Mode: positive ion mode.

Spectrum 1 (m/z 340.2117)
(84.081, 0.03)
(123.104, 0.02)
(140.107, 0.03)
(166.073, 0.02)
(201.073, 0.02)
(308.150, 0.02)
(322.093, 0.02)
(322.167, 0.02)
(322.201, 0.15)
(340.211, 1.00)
By mass alone: 140.107 C8H14NO+, 84.081 C5H10N+. Formula: undetermined. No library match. tR 0.6 min.

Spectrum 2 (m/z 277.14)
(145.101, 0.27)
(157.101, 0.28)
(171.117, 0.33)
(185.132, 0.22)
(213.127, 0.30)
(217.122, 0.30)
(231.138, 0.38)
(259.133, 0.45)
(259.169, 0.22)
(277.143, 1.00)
Formula: undetermined. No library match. tR 6.3 min.

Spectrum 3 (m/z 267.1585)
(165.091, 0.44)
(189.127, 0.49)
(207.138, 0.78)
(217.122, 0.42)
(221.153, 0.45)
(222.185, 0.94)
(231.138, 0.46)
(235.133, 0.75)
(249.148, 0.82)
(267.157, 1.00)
Formula: undetermined. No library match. tR 7.8 min.

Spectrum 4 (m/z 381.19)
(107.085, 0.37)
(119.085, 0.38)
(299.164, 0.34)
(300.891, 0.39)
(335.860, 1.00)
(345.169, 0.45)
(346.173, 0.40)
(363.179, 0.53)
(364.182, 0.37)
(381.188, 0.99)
By mass alone: 119.085 C9H11+, 107.085 C8H11+. Formula: undetermined. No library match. tR 6.8 min.

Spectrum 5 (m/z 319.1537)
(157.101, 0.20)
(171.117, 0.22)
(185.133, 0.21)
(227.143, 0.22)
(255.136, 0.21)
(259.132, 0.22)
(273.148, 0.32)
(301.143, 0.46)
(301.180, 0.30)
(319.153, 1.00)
By mass alone: 171.117 C13H15+, 157.101 C12H13+. Formula: undetermined. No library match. tR 6.3 min.

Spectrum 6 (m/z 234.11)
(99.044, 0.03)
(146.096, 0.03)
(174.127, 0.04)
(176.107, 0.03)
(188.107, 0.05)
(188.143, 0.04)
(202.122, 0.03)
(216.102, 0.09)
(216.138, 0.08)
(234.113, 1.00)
By mass alone: 146.096 C10H12N+, 99.044 C5H7O2+. Formula: undetermined. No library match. tR 0.6 min.

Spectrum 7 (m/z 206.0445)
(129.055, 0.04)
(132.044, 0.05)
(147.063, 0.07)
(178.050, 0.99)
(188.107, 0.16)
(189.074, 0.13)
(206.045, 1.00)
Formula: undetermined. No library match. tR 2.6 min.

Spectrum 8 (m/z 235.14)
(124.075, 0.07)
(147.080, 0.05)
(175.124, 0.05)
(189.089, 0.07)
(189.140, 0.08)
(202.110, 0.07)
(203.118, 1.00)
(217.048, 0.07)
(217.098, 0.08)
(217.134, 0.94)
By mass alone: 124.075 C7H10NO+. Formula: undetermined. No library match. tR 3.5 min.

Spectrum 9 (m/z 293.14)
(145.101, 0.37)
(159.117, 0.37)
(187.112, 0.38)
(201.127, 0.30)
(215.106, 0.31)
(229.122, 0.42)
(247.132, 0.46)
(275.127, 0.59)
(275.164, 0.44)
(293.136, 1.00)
Likely calcium adduct ion: CaC13H26O3Na+. (p = 0.51). tR 6.7 min.

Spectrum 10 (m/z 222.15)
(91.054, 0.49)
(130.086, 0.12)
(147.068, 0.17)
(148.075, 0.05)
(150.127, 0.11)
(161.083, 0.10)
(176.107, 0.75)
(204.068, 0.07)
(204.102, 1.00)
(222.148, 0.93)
By mass alone: 150.127 C10H16N+, 130.086 C6H12NO2+, 91.054 C7H7+. Formula: undetermined. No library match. tR 2.4 min.

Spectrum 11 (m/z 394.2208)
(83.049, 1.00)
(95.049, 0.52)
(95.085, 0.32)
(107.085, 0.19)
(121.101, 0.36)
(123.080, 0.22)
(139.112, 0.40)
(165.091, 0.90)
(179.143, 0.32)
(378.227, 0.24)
By mass alone: 139.112 C9H15O+, 123.080 C8H11O+, 107.085 C8H11+, 95.085 C7H11+, 95.049 C6H7O+, 83.049 C5H7O+. Formula: undetermined. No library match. tR 8.7 min.

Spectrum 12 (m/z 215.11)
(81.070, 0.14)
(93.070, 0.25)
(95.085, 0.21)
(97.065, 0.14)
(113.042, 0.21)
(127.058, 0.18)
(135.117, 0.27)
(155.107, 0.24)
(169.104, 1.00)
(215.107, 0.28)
By mass alone: 155.107 C9H15O2+, 135.117 C10H15+, 97.065 C6H9O+, 95.085 C7H11+, 93.070 C7H9+, 81.070 C6H9+. Formula: undetermined. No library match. tR 4.9 min.
